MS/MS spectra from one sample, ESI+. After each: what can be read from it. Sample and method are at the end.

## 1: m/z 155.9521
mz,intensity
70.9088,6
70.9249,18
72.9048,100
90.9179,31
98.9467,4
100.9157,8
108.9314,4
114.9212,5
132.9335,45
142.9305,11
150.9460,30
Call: Reads as inorganic or metal-containing ion. (p = 0.80). Eluted at 9.5 min.

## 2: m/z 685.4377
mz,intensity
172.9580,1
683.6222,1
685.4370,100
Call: Ion formula C42H63NaO4P+; adduct and structure open. This ion alone may not settle the call. Eluted at 8.0 min.

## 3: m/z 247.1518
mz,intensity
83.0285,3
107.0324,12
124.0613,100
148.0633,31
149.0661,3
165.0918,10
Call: No formula scored well. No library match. Eluted at 7.4 min.

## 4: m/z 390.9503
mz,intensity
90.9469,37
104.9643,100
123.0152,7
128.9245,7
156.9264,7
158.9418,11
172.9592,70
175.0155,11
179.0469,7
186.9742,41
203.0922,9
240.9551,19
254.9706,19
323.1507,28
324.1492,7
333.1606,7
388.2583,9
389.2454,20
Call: Reads as inorganic or metal-containing ion. (p = 0.80). Eluted at 9.1 min.

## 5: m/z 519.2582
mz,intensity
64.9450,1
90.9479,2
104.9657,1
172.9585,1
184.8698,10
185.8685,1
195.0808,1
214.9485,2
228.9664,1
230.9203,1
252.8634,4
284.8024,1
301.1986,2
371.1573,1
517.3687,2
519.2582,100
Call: Ion formula probably C27H34F3N4O3+. This scan alone may not settle the call. Eluted at 9.2 min.

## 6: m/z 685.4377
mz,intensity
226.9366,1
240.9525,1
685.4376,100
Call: Ion formula C42H63NaO4P+; adduct and structure open. This ion alone may not settle the call. Eluted at 8.0 min.

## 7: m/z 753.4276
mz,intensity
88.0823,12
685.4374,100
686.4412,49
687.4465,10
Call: Formula candidates: C40H67O9P2+ 0.09. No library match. Eluted at 8.4 min.

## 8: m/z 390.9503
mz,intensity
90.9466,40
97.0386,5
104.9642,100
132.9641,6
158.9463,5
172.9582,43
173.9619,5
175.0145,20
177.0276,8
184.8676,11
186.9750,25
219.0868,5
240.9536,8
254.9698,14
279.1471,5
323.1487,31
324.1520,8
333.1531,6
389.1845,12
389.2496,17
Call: Reads as inorganic or metal-containing ion. (p = 0.80). Eluted at 8.2 min.

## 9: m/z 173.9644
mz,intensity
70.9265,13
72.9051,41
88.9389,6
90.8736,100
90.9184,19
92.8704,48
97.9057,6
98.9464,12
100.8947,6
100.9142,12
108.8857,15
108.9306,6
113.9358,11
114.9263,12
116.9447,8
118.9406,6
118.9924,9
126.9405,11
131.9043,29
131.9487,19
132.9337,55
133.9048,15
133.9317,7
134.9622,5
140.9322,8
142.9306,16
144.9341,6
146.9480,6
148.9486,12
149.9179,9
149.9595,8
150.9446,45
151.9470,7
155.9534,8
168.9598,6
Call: Reads as inorganic or metal-containing ion. (p = 0.80). Eluted at 9.5 min.

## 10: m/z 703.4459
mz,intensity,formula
439.1978,15,
495.2623,94,C28H41NaO4P+
496.2650,7,
551.3260,100,C32H49NaO4P+
552.3248,8,
607.3890,60,
608.3981,4,
663.4549,49,C42H64O4P+ loss of HNaO
685.4404,3,
701.4164,6,
Call: Ion formula probably C42H65NaO5P+. (p = 0.87). Eluted at 8.5 min.

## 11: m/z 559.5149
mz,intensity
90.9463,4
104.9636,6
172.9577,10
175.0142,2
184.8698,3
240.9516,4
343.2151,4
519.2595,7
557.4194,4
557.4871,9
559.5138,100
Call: Reads as inorganic or metal-containing ion. (p = 0.80). Eluted at 7.6 min.

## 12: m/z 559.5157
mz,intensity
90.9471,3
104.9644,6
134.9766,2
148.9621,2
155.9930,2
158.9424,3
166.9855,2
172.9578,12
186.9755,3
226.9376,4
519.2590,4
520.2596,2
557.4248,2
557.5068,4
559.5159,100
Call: Reads as inorganic or metal-containing ion. (p = 0.80). Eluted at 8.2 min.

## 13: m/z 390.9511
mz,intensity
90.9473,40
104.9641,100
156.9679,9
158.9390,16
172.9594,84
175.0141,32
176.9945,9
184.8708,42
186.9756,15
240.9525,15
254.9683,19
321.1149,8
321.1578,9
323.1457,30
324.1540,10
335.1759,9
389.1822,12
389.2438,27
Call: Reads as inorganic or metal-containing ion. (p = 0.80). Eluted at 7.6 min.

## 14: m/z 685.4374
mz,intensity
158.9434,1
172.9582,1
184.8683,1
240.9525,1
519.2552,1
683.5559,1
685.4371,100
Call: Ion formula C42H63NaO4P+; adduct and structure open. This ion alone may not settle the call. Eluted at 7.4 min.

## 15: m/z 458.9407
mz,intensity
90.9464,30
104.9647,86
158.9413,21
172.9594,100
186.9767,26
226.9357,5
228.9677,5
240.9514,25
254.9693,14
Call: Reads as inorganic or metal-containing ion. (p = 0.80). Eluted at 9.4 min.

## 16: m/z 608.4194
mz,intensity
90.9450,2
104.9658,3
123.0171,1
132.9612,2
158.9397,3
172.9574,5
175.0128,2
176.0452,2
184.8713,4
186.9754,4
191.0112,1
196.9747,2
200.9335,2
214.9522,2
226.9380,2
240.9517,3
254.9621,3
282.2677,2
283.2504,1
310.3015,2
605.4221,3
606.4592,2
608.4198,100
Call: Ion formula probably C31H64NO6P2+. This scan alone may not settle the call. Eluted at 7.9 min.

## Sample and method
Source given for the study: Skin microbe isolates
Mass spectrometer: impact HD
Medium: TSB
Extract: SPE HLB, 100% MeOH elution
Setting: human skin isolate
Material: culture extract of skin isolate
Study: Human Skin Microbiome Isolates
